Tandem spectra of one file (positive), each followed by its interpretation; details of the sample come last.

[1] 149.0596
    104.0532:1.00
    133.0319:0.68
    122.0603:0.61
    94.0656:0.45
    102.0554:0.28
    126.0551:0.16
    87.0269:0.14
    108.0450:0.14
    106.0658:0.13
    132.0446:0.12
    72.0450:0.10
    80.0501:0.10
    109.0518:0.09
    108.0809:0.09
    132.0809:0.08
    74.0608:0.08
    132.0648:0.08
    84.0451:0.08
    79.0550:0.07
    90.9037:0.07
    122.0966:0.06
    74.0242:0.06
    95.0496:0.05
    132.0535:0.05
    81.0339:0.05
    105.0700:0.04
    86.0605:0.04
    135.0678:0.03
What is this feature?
Tentative composition C9H9O2+. Some main peaks are unassigned, so the spectrum may be mixed. It comes off at 147 s.

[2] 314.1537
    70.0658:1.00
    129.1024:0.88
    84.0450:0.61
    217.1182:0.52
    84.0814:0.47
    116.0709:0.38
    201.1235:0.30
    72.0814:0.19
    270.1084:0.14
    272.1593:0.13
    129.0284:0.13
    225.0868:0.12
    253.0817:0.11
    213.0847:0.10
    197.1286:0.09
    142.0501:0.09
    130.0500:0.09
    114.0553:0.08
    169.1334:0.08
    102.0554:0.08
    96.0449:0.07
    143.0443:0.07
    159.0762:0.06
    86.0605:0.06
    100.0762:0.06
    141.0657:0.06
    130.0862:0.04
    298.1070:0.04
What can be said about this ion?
Fragments with one fitting formula: 169.1334 C9H17N2O+, 142.0501 C6H8NO3+, 141.0657 C6H9N2O2+, 130.0500 C5H8NO3+, 129.1024 C6H13N2O+, 116.0709 C5H10NO2+, 114.0553 C5H8NO2+, 102.0554 C4H8NO2+, 100.0762 C5H10NO+, 96.0449 C5H6NO+, 86.0605 C4H8NO+, 84.0814 C5H10N+, 84.0450 C4H6NO+. Possible markers: 84.0814 (lysine or pipecolate immonium), 84.0450 (glutamate or glutamine fragment). It comes off at 148 s.

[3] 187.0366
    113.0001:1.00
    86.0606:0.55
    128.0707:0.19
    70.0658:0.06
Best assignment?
Tentative composition C9H8NaO3+. Another ion of the same compound would help confirm this. It comes off at 150 s.

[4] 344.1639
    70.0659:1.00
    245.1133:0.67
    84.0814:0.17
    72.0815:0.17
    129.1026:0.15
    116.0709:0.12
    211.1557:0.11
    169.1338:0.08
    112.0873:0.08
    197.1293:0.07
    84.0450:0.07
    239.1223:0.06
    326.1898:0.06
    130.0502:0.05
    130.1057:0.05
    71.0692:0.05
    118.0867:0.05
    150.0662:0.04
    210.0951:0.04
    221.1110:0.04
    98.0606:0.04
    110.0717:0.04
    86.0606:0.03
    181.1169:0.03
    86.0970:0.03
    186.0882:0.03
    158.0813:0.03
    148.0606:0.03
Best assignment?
Fragments with one fitting formula: 169.1338 C9H17N2O+, 130.0502 C5H8NO3+, 129.1026 C6H13N2O+, 118.0867 C5H12NO2+, 116.0709 C5H10NO2+, 112.0873 C5H10N3+, 84.0450 C4H6NO+. It comes off at 155 s.

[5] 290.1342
    144.1020:1.00 (C7H14NO2+)
    98.0969:0.19 (C6H12N+)
    158.1176:0.12 (C8H16NO2+)
    72.0815:0.11 (C4H10N+)
    148.0606:0.10 (C5H10NO4+)
    76.0400:0.10 (C2H6NO2+)
    74.0608:0.10 (C3H8NO+)
    84.0449:0.08 (C4H6NO+)
    70.0658:0.07 (C4H8N+)
    84.0814:0.07 (C5H10N+)
    110.0717:0.06 (C5H8N3+)
    130.0499:0.06 (C5H8NO3+)
    102.0556:0.05 (C4H8NO2+)
    156.0770:0.05 (C6H10N3O2+)
    95.0609:0.05 (C5H7N2+)
    227.1215:0.05
    86.0972:0.05 (C5H12N+)
    73.0848:0.05
    118.0865:0.04 (C5H12NO2+)
    116.0710:0.04
    112.1124:0.04
    114.0916:0.04
    112.0875:0.03
    129.1024:0.03
    144.0659:0.03
    88.0398:0.03
    119.0905:0.03
    136.0396:0.03
Annotation?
Tentative composition C11H20N3O6+. Likely class: Carboxylic acids and derivatives. It comes off at 168 s.

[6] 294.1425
    84.0814:1.00 (C5H10N+)
    231.1243:0.95
    265.1294:0.91
    122.0715:0.53 (C6H8N3+)
    112.0761:0.45 (C6H10NO+)
    130.0864:0.39 (C6H12NO2+)
    120.0812:0.34 (C8H10N+)
    201.1243:0.31 (C9H17N2O3+ loss of C3H4NNaO)
    121.0844:0.29
    162.0219:0.27
    70.0659:0.27 (C4H8N+)
    84.0451:0.26 (C4H6NO+)
    146.0270:0.26
    81.0454:0.26 (C4H5N2+)
    150.0777:0.24
    249.1222:0.22 (C11H18N2NaO3+ loss of CH3NO)
    167.0816:0.21 (C8H11N2O2+)
    203.1305:0.21
    110.0719:0.21 (C5H8N3+)
    130.0499:0.18 (C5H8NO3+)
    139.0590:0.17
    95.0608:0.16 (C5H7N2+)
    155.1178:0.16 (C8H15N2O+)
    140.0707:0.16 (C7H10NO2+)
    138.0549:0.15 (C7H8NO2+)
    86.0969:0.14 (C5H12N+)
    146.0603:0.14 (C9H8NO+)
    150.0916:0.14 (C9H12NO+)
What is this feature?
Tentatively Gly-Pro-Val, CC(C)C(NC(=O)C1CCCN1C(=O)CN)C(=O)O or a related isomer (C12H21N3O4, [M+Na]+). Likely class: Polypeptides. Another ion of the same compound would help confirm this. It comes off at 168 s.

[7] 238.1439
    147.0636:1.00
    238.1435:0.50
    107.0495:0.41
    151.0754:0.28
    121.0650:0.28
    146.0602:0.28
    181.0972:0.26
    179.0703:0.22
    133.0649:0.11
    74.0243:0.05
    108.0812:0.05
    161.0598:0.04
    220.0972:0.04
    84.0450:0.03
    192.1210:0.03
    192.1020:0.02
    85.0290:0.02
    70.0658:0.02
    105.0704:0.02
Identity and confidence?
Tentative composition C13H20NO3+. It comes off at 170 s.

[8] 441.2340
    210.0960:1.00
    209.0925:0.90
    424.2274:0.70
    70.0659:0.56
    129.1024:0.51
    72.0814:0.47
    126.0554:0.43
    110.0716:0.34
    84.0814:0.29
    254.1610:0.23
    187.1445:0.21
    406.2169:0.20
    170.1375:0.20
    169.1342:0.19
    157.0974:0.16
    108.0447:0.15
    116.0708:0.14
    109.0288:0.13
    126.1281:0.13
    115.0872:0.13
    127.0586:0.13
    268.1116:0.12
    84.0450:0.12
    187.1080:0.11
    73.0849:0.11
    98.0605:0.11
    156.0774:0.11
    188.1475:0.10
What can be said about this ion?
Fragments with one fitting formula: 169.1342 C9H17N2O+, 157.0974 C7H13N2O2+, 156.0774 C6H10N3O2+, 129.1024 C6H13N2O+, 126.1281 C8H16N+, 126.0554 C6H8NO2+, 116.0708 C5H10NO2+, 115.0872 C5H11N2O+, 110.0716 C5H8N3+, 109.0288 C6H5O2+, 108.0447 C6H6NO+, 98.0605 C5H8NO+, 84.0814 C5H10N+, 84.0450 C4H6NO+. Possible markers: 110.0716 (histidine immonium), 84.0814 (lysine or pipecolate immonium). It comes off at 173 s.

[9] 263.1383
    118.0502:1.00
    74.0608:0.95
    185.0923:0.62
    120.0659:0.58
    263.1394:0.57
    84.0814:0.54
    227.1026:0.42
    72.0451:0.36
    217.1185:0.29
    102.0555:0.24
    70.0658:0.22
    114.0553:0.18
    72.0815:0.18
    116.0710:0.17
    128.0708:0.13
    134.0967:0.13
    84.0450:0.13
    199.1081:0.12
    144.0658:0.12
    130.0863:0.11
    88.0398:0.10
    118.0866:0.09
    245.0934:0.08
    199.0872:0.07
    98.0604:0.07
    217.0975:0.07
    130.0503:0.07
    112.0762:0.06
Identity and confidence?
Precursor loses C6H6 to 185.0923, C5H7NO3 to 134.0967. Fragments with one fitting formula: 144.0658 C6H10NO3+, 134.0967 C9H12N+, 130.0863 C6H12NO2+, 130.0503 C5H8NO3+, 128.0708 C6H10NO2+, 120.0659 C4H10NO3+, 118.0866 C5H12NO2+, 118.0502 C4H8NO3+, 116.0710 C5H10NO2+, 114.0553 C5H8NO2+, 112.0762 C6H10NO+, 102.0555 C4H8NO2+, 98.0604 C5H8NO+, 88.0398 C3H6NO2+, 84.0814 C5H10N+, 84.0450 C4H6NO+. Possible markers: 84.0814 (lysine or pipecolate immonium). It comes off at 174 s.

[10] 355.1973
    129.1025:1.00 (C6H13N2O+)
    116.0710:0.55 (C5H10NO2+)
    130.1062:0.53
    241.1377:0.48
    84.0814:0.41 (C5H10N+)
    70.0659:0.40 (C4H8N+)
    138.0550:0.38 (C7H8NO2+)
    240.1340:0.26 (C11H18N3O3+)
    117.0745:0.16
    84.0451:0.14 (C4H6NO+)
    85.0847:0.12
    96.0450:0.12 (C5H6NO+)
    223.1273:0.11
    126.0552:0.10 (C6H8NO2+)
    110.0715:0.09 (C5H8N3+)
    195.1135:0.08 (C10H15N2O2+)
    127.0328:0.06
    71.0692:0.06
    224.1034:0.06 (C10H14N3O3+)
    227.0662:0.06 (C9H11N2O5+)
    234.0979:0.06
    144.0656:0.05 (C6H10NO3+)
    185.0977:0.05
    213.1242:0.05 (C10H17N2O3+)
    222.1243:0.05 (C11H16N3O2+)
    206.0928:0.05 (C10H12N3O2+)
    312.1740:0.05
    168.0660:0.05 (C8H10NO3+)
What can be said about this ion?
C16H27N4O5+; most likely C16H26N4O5 as [M+H]+. No structure assigned. It comes off at 175 s.
Ranked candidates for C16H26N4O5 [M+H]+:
  NCCCCC(NC(=O)C1CCC(=O)N1)C(=O)N1CCCC1C(=O)O (in silico): 0.21
  something else: 0.79

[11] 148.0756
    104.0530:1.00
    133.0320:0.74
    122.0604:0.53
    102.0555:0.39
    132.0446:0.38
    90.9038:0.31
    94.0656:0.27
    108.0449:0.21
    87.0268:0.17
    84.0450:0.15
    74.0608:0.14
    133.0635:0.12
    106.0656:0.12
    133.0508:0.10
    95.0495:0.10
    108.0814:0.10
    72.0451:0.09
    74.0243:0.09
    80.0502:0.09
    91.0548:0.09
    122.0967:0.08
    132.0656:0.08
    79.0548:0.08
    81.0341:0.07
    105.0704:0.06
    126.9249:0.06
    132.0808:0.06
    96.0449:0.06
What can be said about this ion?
C9H10NO+; most likely C9H9NO as [M+H]+. No structure assigned. Some main peaks are unassigned, so the spectrum may be mixed. It comes off at 178 s.

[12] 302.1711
    201.1235:1.00 (C9H17N2O3+)
    86.0970:0.51 (C5H12N+)
    70.0659:0.34 (C4H8N+)
    156.1022:0.17 (C8H14NO2+)
    216.1425:0.15
    229.1183:0.14 (C10H17N2O4+ loss of C3H7NO)
    71.0692:0.12
    141.1023:0.11 (C7H13N2O+)
    88.0399:0.10 (C3H6NO2+)
    72.0815:0.07 (C4H10N+)
    158.1019:0.07
    157.0975:0.07 (C7H13N2O2+)
    285.1556:0.07
    147.0765:0.07 (C5H11N2O3+)
    225.1233:0.07 (C11H17N2O3+ loss of C2H7NO2)
    186.0963:0.06
    157.0857:0.06 (C8H13O3+)
    84.0813:0.06 (C5H10N+)
    108.0447:0.06 (C6H6NO+)
    116.0710:0.06 (C5H10NO2+)
    215.1391:0.05 (C10H19N2O3+ loss of C3H5NO2)
    286.1399:0.05 (C12H20N3O5+ loss of CH4)
    183.1128:0.05 (C9H15N2O2+)
    185.0922:0.05 (C8H13N2O3+)
    129.0660:0.04
    111.0809:0.03
    98.0242:0.03
    98.0970:0.03
What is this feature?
C13H24N3O5+; most likely C13H23N3O5 as [M+H]+. No structure assigned. Likely class: Carboxylic acids and derivatives. It comes off at 178 s.

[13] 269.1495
    70.0659:1.00 (C4H8N+)
    84.0814:0.52 (C5H10N+)
    253.1549:0.50
    199.1077:0.42 (C9H15N2O3+ loss of C4H6O)
    81.0342:0.40 (C5H5O+)
    253.1192:0.31 (C12H17N2O4+ loss of CH4)
    124.0760:0.25 (C7H10NO+)
    86.0970:0.23 (C5H12N+)
    128.0708:0.22 (C6H10NO2+)
    211.1083:0.22 (C10H15N2O3+ loss of C3H6O)
    225.1235:0.19 (C11H17N2O3+ loss of C2H4O)
    116.0712:0.19 (C5H10NO2+)
    82.0376:0.18
    211.0902:0.18
    128.1074:0.16 (C7H14NO+)
    193.9945:0.14
    114.0553:0.14 (C5H8NO2+)
    84.0450:0.14 (C4H6NO+)
    86.0606:0.14 (C4H8NO+)
    200.0920:0.13 (C9H14NO4+ loss of C4H7N)
    156.0774:0.13
    167.0812:0.13 (C8H11N2O2+)
    82.0658:0.13 (C5H8N+)
    186.0764:0.12 (C8H12NO4+ loss of C5H9N)
    102.0556:0.12 (C4H8NO2+)
    110.0716:0.12
    165.1029:0.11 (C9H13N2O+)
    128.0819:0.11
Best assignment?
Tentative composition C13H21N2O4+. It comes off at 179 s.

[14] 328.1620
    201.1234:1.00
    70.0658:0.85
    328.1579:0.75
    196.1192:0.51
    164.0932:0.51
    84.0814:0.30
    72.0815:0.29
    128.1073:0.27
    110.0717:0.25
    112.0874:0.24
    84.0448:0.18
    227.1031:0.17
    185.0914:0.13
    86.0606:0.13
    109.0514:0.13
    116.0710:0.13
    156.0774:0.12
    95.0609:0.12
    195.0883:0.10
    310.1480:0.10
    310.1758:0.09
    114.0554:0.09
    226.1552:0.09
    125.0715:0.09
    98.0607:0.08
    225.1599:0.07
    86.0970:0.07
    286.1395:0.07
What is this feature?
Precursor loses C5H8O4 to 196.1192. Fragments with one fitting formula: 164.0932 C7H10N5+, 156.0774 C6H10N3O2+, 128.1073 C7H14NO+, 125.0715 C6H9N2O+, 116.0710 C5H10NO2+, 114.0554 C5H8NO2+, 112.0874 C5H10N3+, 110.0717 C5H8N3+, 109.0514 C4H5N4+, 95.0609 C5H7N2+, 86.0970 C5H12N+, 86.0606 C4H8NO+, 84.0814 C5H10N+, 84.0448 C4H6NO+. Possible markers: 110.0717 (histidine immonium), 84.0814 (lysine or pipecolate immonium), 84.0448 (glutamate or glutamine fragment). It comes off at 181 s.

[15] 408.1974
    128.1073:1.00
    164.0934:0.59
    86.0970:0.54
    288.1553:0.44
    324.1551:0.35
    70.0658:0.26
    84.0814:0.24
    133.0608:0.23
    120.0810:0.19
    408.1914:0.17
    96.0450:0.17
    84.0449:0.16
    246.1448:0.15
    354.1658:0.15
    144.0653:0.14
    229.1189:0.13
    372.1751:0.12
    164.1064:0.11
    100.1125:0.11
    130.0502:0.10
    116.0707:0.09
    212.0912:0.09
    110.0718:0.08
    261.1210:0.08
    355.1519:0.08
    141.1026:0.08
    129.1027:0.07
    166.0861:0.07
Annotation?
Precursor loses 3 H2O to 354.1658, C6H10O5 to 246.1448. Fragments with one fitting formula: 164.0934 C7H10N5+, 144.0653 C6H10NO3+, 141.1026 C7H13N2O+, 130.0502 C5H8NO3+, 129.1027 C6H13N2O+, 128.1073 C7H14NO+, 120.0810 C8H10N+, 116.0707 C5H10NO2+, 110.0718 C5H8N3+, 100.1125 C6H14N+, 96.0450 C5H6NO+, 86.0970 C5H12N+, 84.0814 C5H10N+, 84.0449 C4H6NO+. Possible markers: 120.0810 (phenylalanine immonium), 86.0970 (leucine or isoleucine immonium), 84.0814 (lysine or pipecolate immonium). It comes off at 190 s.

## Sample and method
Species named by the depositors: Streptomyces
Mass spectrometer: Q Exactive
Study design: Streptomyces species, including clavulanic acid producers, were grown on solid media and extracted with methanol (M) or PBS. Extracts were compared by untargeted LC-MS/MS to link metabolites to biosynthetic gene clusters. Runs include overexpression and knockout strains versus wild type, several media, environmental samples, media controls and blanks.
Genotype: wild type
Extract: methanol
Medium: SY
Study: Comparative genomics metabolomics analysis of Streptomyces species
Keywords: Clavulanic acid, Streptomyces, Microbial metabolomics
